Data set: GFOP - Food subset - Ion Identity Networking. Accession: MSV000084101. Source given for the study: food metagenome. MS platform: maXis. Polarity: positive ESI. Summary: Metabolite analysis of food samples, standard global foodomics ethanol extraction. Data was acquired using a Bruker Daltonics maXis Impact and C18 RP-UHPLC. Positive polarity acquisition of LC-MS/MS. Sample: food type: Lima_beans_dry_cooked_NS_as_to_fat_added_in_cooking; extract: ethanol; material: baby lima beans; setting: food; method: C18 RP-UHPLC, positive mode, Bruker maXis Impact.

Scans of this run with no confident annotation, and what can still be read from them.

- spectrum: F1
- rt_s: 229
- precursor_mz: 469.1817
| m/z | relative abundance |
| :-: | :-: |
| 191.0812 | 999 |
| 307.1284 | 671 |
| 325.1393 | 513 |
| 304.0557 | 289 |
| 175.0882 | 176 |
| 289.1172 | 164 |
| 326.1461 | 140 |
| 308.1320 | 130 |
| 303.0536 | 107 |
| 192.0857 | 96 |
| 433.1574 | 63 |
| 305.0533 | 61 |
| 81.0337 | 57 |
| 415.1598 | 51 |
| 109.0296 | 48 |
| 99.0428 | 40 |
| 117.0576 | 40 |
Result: Tentative composition C21H29N2O10+. This scan alone may not settle the call.
Peaks: 81.0337 C5H5O+; 191.0812 C10H11N2O2+; 307.1284 C15H19N2O5+; 325.1393 C15H21N2O6+; 326.1461 C12H24NO9+; 415.1598 C19H27O10+ (C2H2N2 lost)

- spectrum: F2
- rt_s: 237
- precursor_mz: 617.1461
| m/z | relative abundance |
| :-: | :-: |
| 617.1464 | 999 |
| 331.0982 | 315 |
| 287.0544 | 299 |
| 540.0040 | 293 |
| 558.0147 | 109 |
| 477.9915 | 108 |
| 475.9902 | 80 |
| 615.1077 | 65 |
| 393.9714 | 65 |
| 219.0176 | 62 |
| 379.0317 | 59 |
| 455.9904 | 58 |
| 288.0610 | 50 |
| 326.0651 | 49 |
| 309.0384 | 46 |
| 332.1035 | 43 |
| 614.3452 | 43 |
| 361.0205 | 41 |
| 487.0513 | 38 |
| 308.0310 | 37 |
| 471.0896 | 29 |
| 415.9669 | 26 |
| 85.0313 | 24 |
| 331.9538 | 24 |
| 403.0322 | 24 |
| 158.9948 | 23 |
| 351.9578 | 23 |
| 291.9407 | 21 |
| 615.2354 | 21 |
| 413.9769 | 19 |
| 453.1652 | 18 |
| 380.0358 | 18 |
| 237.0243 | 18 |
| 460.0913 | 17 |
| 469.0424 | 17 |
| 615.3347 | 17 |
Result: C27H30NaO15+; most likely C27H30O15 as [M+Na]+. No structure assigned.

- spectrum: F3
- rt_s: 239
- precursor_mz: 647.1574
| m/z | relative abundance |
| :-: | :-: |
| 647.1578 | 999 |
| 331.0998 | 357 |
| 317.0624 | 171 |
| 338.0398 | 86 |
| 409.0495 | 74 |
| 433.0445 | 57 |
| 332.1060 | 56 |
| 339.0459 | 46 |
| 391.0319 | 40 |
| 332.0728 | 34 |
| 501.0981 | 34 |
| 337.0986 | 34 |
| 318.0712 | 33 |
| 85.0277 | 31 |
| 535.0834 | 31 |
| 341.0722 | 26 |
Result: C28H32NaO16+; most likely C28H32O16 as [M+Na]+. No structure assigned. Class: Flavonoids.
Structure candidates for C28H32O16 [M+Na]+, most likely first: Isorhamnetin 3-O-neohesperidoside, COc1cc(-c2oc3cc(O)cc(O)c3c(=O)c2OC2OC(CO)C(O)C(O)C2OC2OC(C)C(O)C(O)C2O)ccc1O (6%); 7-O-Methylrutin, COc1cc(O)c2c(=O)c(OC3OC(COC4OC(C)C(O)C(O)C4O)C(O)C(O)C3O)c(-c3ccc(O)c(O)c3)oc2c1 (4%); not listed (90%)
Peaks: 85.0277 C4H5O2+; 317.0624 C14H14NaO7+; 331.0998 C12H20NaO9+; 338.0398 C16H11NaO7+•; 341.0722 C11H17O12+; 647.1578 C28H32NaO16+ precursor

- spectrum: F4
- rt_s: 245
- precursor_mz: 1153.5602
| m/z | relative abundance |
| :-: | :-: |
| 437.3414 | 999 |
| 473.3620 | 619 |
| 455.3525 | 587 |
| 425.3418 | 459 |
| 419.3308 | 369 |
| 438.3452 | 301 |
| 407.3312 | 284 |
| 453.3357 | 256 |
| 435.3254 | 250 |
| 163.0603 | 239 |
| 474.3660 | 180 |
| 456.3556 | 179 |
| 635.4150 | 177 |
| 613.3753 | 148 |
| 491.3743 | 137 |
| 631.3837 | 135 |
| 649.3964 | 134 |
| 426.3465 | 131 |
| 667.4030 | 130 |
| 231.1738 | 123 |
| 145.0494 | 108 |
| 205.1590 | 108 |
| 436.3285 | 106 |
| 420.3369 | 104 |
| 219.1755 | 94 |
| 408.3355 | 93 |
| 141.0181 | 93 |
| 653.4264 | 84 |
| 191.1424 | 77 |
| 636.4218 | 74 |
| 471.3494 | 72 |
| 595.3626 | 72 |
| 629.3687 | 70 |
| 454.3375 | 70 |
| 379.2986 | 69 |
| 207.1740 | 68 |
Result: C54H89O26+; most likely C54H88O26 as [M+H]+. No structure assigned. Class: Prenol lipids.
Peaks: 141.0181 C6H5O4+; 145.0494 C6H9O4+; 163.0603 C6H11O5+; 191.1424 C13H19O+; 205.1590 C14H21O+; 207.1740 C14H23O+; 219.1755 C15H23O+; 231.1738 C16H23O+; 379.2986 C27H39O+; 407.3312 C29H43O+; 419.3308 C30H43O+; 425.3418 C29H45O2+; 435.3254 C30H43O2+; 437.3414 C30H45O2+; 453.3357 C30H45O3+; 455.3525 C30H47O3+; 473.3620 C30H49O4+; 491.3743 C30H51O5+; 635.4150 C36H59O9+; 649.3964 C36H57O10+; 653.4264 C36H61O10+

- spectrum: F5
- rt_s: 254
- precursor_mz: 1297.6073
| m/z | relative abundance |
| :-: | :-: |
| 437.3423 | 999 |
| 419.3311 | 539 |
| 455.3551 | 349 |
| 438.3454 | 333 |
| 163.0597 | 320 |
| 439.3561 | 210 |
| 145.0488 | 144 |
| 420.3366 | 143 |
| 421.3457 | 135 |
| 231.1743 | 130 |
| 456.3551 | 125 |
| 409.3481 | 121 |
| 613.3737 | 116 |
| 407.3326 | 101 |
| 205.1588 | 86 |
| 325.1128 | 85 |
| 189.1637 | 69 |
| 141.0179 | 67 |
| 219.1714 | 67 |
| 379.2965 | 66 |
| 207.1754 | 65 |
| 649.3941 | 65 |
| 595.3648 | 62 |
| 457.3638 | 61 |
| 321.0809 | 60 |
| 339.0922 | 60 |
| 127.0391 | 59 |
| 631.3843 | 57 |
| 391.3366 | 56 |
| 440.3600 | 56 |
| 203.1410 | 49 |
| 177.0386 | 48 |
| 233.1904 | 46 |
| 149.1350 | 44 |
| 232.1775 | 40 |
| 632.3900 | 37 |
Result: Tentatively Ladyginoside D, CC1(C)CCC2(C(=O)OC3OC(COC4OC(CO)C(OC5OC(CO)C(O)C(O)C5O)C(O)C4O)C(O)C(O)C3O)CCC3(C)C(=CCC4C5(C)CCC(OC6OC(C(=O)O)C(OC7OC(CO)C(O)C(O)C7O)C(O)C6O)C(C)(CO)C5CCC43C)C2C1 or a related isomer (C60H96O30, [M+H]+).
Peaks: 127.0391 C6H7O3+; 141.0179 C6H5O4+; 145.0488 C6H9O4+; 163.0597 C6H11O5+; 177.0386 C6H9O6+; 189.1637 C14H21+; 205.1588 C14H21O+; 207.1754 C14H23O+; 231.1743 C16H23O+; 233.1904 C16H25O+; 321.0809 C12H17O10+; 325.1128 C12H21O10+; 339.0922 C12H19O11+; 391.3366 C29H43+; 407.3326 C29H43O+; 409.3481 C29H45O+; 419.3311 C30H43O+; 421.3457 C30H45O+; 437.3423 C30H45O2+; 439.3561 C30H47O2+

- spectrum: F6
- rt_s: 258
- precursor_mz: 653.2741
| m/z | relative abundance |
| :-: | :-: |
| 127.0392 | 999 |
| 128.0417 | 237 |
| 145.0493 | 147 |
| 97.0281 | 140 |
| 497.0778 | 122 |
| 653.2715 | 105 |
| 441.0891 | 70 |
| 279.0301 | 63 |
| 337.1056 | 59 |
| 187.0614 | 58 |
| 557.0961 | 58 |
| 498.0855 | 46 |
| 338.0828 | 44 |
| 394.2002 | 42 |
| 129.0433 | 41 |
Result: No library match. No formula scored well. Low-mass fragments fit 127.0392 C6H7O3+, 97.0281 C5H5O2+.

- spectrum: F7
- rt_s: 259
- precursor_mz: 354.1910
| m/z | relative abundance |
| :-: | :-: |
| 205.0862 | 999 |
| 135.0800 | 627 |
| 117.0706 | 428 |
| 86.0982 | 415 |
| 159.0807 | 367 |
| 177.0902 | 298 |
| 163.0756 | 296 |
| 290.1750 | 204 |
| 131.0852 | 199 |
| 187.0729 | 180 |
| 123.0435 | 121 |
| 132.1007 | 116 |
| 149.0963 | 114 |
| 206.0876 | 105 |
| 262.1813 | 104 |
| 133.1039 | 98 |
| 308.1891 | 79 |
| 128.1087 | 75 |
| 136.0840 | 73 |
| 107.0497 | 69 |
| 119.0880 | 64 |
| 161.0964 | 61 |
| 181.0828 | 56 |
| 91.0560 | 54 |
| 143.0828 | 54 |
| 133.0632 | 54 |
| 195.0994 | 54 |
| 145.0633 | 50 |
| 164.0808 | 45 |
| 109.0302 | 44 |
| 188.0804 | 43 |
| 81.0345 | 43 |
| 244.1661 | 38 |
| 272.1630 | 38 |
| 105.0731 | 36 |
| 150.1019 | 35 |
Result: C18H28NO6+; most likely C18H27NO6 as [M+H]+. No structure assigned. Class: Carboxylic acids and derivatives.
Peaks: 81.0345 C5H5O+; 107.0497 C7H7O+; 117.0706 C9H9+; 123.0435 C7H7O2+; 131.0852 C10H11+; 135.0800 C9H11O+; 149.0963 C10H13O+; 159.0807 C11H11O+; 161.0964 C11H13O+; 163.0756 C10H11O2+; 177.0902 C11H13O2+; 205.0862 C12H13O3+; 262.1813 C16H24NO2+ (C2H4O4 lost); 290.1750 C17H24NO3+ (CH2O2 + H2O lost)

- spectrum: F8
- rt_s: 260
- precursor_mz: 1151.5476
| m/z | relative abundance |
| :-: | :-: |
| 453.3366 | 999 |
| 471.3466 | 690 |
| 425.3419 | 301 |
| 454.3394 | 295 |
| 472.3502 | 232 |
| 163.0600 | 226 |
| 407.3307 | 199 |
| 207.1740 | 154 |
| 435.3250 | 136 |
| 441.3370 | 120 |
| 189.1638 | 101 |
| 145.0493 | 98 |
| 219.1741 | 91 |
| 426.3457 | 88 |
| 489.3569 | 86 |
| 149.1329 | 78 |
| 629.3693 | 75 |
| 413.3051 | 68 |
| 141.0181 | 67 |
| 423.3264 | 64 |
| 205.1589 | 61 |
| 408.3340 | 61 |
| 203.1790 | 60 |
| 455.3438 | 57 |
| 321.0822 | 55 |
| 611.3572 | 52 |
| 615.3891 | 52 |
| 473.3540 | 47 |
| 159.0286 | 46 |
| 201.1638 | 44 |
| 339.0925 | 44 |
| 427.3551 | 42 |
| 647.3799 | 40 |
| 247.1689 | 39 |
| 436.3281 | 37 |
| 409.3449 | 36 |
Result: Tentatively CC1(C)CCC2(C(=O)OC3OC(CO)C(O)C(O)C3O)CCC3(C)C(=CCC4C5(C)CC(O)C(OC6OC(CO)C(O)C(O)C6OC6OC(CO)C(O)C(O)C6OC6OC(CO)C(O)C(O)C6O)C(C)(C(=O)O)C5CCC43C)C2C1 or a related isomer (C54H86O26, [M+H]+). Class: Prenol lipids.
Peaks: 141.0181 C6H5O4+; 145.0493 C6H9O4+; 149.1329 C11H17+; 159.0286 C6H7O5+; 163.0600 C6H11O5+; 189.1638 C14H21+; 201.1638 C15H21+; 203.1790 C15H23+; 205.1589 C14H21O+; 207.1740 C14H23O+; 219.1741 C15H23O+; 321.0822 C12H17O10+; 339.0925 C12H19O11+; 407.3307 C29H43O+; 413.3051 C27H41O3+; 423.3264 C29H43O2+; 425.3419 C29H45O2+; 435.3250 C30H43O2+; 441.3370 C29H45O3+; 453.3366 C30H45O3+; 471.3466 C30H47O4+; 489.3569 C30H49O5+; 647.3799 C36H55O10+

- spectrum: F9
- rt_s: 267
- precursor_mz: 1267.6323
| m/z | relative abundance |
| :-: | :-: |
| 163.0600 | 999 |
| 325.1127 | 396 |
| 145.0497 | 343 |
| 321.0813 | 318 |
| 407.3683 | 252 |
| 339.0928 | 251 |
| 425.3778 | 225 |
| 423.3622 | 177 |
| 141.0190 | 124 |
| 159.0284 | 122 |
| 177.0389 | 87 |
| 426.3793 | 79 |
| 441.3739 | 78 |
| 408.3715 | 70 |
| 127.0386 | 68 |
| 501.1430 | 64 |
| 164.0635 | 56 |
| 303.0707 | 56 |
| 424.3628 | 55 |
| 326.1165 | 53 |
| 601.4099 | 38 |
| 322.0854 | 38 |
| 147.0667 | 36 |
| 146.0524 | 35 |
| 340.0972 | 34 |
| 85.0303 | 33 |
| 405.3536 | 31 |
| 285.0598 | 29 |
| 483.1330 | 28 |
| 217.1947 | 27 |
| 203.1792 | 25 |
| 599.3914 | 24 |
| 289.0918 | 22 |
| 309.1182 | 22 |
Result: Tentatively CC1(C)CCC2(C(=O)OC3OC(CO)C(O)C(O)C3O)CCC3(C)C(=CCC4C5(C)CCC(OC6OC(CO)C(O)C(OC7OC(CO)C(O)C(O)C7O)C6OC6OC(CO)C(O)C(O)C6OC6OC(CO)C(O)C(O)C6O)C(C)(C)C5CCC43C)C2C1 or a related isomer (C60H98O28, [M+H]+). Class: Prenol lipids.
Peaks: 127.0386 C6H7O3+; 141.0190 C6H5O4+; 145.0497 C6H9O4+; 159.0284 C6H7O5+; 163.0600 C6H11O5+; 177.0389 C6H9O6+; 303.0707 C12H15O9+; 321.0813 C12H17O10+; 325.1127 C12H21O10+; 339.0928 C12H19O11+; 407.3683 C30H47+; 423.3622 C30H47O+; 425.3778 C30H49O+; 441.3739 C30H49O2+

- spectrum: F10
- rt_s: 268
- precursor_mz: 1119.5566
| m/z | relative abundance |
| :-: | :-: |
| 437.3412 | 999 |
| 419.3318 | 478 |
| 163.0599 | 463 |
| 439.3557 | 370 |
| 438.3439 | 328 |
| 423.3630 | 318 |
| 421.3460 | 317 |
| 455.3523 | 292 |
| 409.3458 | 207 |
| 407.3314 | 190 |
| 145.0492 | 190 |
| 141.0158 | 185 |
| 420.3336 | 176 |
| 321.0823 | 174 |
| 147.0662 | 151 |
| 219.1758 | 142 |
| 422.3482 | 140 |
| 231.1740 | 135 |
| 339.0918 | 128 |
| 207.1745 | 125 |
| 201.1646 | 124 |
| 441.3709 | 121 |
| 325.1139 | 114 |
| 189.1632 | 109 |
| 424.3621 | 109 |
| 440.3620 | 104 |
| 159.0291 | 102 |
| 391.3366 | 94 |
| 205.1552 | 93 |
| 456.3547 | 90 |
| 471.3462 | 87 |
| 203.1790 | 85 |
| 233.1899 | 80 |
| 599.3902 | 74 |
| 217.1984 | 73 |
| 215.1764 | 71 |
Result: C54H87O24+; most likely C54H86O24 as [M+H]+. No structure assigned.
Structure candidates for C54H86O24 [M+H]+, most likely first: CC1OC(OC2C(OC3C(OC4CCC5(C)C(CCC6(C)C5CC=C5C7CC(C)(COC8OC(CO)C(O)C(O)C8O)CC(=O)C7(C)CCC56C)C4(C)CO)OC(C(=O)O)C(O)C3O)OC(CO)C(O)C2O)C(O)C(O)C1O (25%); CC1(C)CCC2(CO)C(=O)CC3(C)C(=CCC4C5(C)CCC(OC6OC(C(=O)O)C(O)C(OC7OC(CO)C(O)C(O)C7OC7OC(CO)C(O)C(O)C7O)C6OC6OC(CO)C(O)C(O)C6O)C(C)(C)C5CCC43C)C2C1 (4%); not listed (71%)
Peaks: 145.0492 C6H9O4+; 147.0662 C6H11O4+; 159.0291 C6H7O5+; 163.0599 C6H11O5+; 189.1632 C14H21+; 201.1646 C15H21+; 203.1790 C15H23+; 207.1745 C14H23O+; 231.1740 C16H23O+; 233.1899 C16H25O+; 321.0823 C12H17O10+; 325.1139 C12H21O10+; 339.0918 C12H19O11+; 391.3366 C29H43+; 407.3314 C29H43O+; 409.3458 C29H45O+; 419.3318 C30H43O+; 421.3460 C30H45O+; 423.3630 C30H47O+; 437.3412 C30H45O2+; 455.3523 C30H47O3+; 471.3462 C30H47O4+

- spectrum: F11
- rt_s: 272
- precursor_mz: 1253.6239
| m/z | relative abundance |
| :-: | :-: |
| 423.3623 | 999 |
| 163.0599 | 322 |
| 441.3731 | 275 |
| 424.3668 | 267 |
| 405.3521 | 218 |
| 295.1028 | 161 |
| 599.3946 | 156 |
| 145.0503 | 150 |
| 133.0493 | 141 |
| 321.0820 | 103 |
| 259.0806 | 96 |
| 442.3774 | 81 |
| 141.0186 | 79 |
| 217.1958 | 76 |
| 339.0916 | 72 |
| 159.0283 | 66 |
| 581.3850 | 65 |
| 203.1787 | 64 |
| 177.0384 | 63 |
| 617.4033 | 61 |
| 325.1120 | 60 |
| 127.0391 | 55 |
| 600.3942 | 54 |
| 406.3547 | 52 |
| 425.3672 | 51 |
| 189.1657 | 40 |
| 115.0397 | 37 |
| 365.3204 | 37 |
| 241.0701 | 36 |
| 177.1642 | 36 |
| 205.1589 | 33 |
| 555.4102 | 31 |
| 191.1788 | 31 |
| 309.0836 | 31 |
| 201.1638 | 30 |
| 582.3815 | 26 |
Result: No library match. No formula scored well. Low-mass fragments fit 141.0186 C6H5O4+, 127.0391 C6H7O3+.

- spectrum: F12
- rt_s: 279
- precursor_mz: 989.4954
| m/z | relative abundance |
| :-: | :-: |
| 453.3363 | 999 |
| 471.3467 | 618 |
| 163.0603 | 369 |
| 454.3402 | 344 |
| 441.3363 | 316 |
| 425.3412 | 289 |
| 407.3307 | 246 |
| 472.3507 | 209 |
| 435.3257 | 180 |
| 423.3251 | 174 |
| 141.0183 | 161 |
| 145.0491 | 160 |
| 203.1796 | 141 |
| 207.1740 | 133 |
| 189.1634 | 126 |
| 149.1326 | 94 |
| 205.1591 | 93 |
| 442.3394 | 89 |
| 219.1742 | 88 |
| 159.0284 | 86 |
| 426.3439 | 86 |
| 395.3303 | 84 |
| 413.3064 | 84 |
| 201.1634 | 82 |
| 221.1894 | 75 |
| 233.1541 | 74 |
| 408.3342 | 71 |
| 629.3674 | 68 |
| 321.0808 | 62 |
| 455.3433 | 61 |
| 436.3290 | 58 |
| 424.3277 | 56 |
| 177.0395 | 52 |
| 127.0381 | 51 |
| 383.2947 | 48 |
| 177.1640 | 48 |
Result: Tentatively CC1(C)CCC2(C(=O)OC3OC(CO)C(O)C(O)C3O)CCC3(C)C(=CCC4C5(C)CC(O)C(OC6OC(C(=O)O)C(O)C(O)C6OC6OC(CO)C(O)C(O)C6O)C(C)(CO)C5CCC43C)C2C1 or a related isomer (C48H76O21, [M+H]+).
Peaks: 141.0183 C6H5O4+; 145.0491 C6H9O4+; 149.1326 C11H17+; 159.0284 C6H7O5+; 163.0603 C6H11O5+; 177.0395 C6H9O6+; 177.1640 C13H21+; 189.1634 C14H21+; 201.1634 C15H21+; 203.1796 C15H23+; 205.1591 C14H21O+; 207.1740 C14H23O+; 219.1742 C15H23O+; 221.1894 C15H25O+; 233.1541 C15H21O2+; 321.0808 C12H17O10+; 383.2947 C26H39O2+; 395.3303 C28H43O+; 407.3307 C29H43O+; 413.3064 C27H41O3+; 423.3251 C29H43O2+; 425.3412 C29H45O2+; 435.3257 C30H43O2+; 441.3363 C29H45O3+; 453.3363 C30H45O3+; 471.3467 C30H47O4+; 629.3674 C36H53O9+

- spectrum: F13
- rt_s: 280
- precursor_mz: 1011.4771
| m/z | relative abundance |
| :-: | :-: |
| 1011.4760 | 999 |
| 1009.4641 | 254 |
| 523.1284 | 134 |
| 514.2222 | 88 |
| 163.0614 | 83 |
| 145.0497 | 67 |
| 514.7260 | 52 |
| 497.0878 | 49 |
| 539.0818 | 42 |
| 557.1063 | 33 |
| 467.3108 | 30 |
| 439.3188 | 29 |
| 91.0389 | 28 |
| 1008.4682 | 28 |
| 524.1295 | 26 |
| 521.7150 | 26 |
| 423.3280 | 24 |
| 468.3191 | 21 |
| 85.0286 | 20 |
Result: Tentative composition C48H76NaO21+.

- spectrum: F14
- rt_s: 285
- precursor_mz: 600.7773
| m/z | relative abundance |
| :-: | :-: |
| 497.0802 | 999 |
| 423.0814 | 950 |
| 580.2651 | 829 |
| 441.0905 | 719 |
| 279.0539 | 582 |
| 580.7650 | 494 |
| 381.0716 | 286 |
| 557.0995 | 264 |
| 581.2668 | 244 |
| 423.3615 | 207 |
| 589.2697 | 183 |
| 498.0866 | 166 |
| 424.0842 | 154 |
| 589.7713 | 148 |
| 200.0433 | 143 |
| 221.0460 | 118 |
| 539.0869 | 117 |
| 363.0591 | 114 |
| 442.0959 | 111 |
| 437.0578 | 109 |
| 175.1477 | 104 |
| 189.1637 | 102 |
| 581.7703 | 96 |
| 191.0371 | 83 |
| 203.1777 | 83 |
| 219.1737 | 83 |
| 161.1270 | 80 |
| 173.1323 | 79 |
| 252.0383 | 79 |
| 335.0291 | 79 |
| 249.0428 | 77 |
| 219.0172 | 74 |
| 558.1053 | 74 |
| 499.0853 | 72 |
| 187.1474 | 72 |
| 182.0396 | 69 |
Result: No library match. No formula scored well. Low-mass fragments fit 173.1323 C13H17+.

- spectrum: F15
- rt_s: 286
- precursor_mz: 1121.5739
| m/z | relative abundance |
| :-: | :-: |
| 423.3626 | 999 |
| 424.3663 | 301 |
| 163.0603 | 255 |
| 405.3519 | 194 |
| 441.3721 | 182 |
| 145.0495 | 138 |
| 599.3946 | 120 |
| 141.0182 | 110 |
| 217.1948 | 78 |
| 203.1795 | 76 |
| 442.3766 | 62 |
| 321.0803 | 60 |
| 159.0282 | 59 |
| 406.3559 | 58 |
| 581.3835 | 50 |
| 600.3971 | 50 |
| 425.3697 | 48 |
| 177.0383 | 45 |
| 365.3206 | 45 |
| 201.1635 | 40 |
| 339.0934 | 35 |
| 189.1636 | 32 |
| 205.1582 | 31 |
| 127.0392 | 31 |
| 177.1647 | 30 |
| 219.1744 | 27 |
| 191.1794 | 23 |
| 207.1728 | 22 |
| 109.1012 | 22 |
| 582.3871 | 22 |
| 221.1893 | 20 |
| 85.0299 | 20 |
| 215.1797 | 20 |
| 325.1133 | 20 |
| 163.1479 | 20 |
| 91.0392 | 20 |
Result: Tentatively Camellioside D, CC1(C)CCC2(CO)C(O)CC3(C)C(=CCC4C5(C)CCC(OC6OC(C(=O)O)C(O)C(OC7OC(CO)C(O)C(O)C7OC7OC(CO)C(O)C(O)C7O)C6OC6OC(CO)C(O)C(O)C6O)C(C)(C)C5CCC43C)C2C1 or a related isomer (C54H88O24, [M+H]+). Class: Prenol lipids.
Structure candidates for C54H88O24 [M+H]+, most likely first: Camellioside D, CC1(C)CCC2(CO)C(O)CC3(C)C(=CCC4C5(C)CCC(OC6OC(C(=O)O)C(O)C(OC7OC(CO)C(O)C(O)C7OC7OC(CO)C(O)C(O)C7O)C6OC6OC(CO)C(O)C(O)C6O)C(C)(C)C5CCC43C)C2C1 (7%); CC1(C)CC(OC2OC(CO)C(O)C(O)C2O)C2(C)CCC3(C)C(=CCC4C5(C)CCC(OC6OC(C(=O)O)C(O)C(O)C6OC6OC(CO)C(O)C(O)C6OC6OC(CO)C(O)C(O)C6O)C(C)(CO)C5CCC43C)C2C1 (in silico) (3%); not listed (90%)
Peaks: 141.0182 C6H5O4+; 145.0495 C6H9O4+; 159.0282 C6H7O5+; 163.0603 C6H11O5+; 201.1635 C15H21+; 203.1795 C15H23+; 217.1948 C16H25+; 365.3206 C27H41+; 405.3519 C30H45+; 423.3626 C30H47O+; 441.3721 C30H49O2+

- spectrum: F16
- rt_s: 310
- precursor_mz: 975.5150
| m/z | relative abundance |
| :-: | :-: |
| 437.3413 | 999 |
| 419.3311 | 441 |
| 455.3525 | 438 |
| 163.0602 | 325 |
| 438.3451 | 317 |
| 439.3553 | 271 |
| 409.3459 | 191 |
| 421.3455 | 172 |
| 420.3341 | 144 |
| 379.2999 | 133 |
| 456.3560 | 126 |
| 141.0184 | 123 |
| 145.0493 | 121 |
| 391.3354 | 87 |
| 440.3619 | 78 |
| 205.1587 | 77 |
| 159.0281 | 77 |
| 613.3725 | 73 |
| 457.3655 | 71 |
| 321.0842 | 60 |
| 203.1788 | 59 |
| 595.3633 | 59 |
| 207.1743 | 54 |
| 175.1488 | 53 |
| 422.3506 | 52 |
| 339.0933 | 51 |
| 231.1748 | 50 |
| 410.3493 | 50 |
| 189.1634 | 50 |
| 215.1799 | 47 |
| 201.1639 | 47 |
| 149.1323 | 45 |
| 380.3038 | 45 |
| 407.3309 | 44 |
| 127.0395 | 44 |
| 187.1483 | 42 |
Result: Tentatively CC1OC(OC2C(OC3C(O)C(OC4CCC5(C)C(CCC6(C)C5CC=C5C7CC(C)(C)C(O)C(O)C7(CO)C(O)CC56C)C4(C)C)OC(C(=O)O)C3O)OC(CO)C(O)C2O)C(O)C(O)C1O or a related isomer (C48H78O20, [M+H]+). Class: Prenol lipids.
Peaks: 127.0395 C6H7O3+; 141.0184 C6H5O4+; 145.0493 C6H9O4+; 149.1323 C11H17+; 159.0281 C6H7O5+; 163.0602 C6H11O5+; 175.1488 C13H19+; 187.1483 C14H19+; 189.1634 C14H21+; 201.1639 C15H21+; 203.1788 C15H23+; 205.1587 C14H21O+; 207.1743 C14H23O+; 215.1799 C16H23+; 231.1748 C16H23O+; 339.0933 C12H19O11+; 379.2999 C27H39O+; 391.3354 C29H43+; 407.3309 C29H43O+; 409.3459 C29H45O+; 419.3311 C30H43O+; 421.3455 C30H45O+; 437.3413 C30H45O2+; 455.3525 C30H47O3+; 613.3725 C36H53O8+
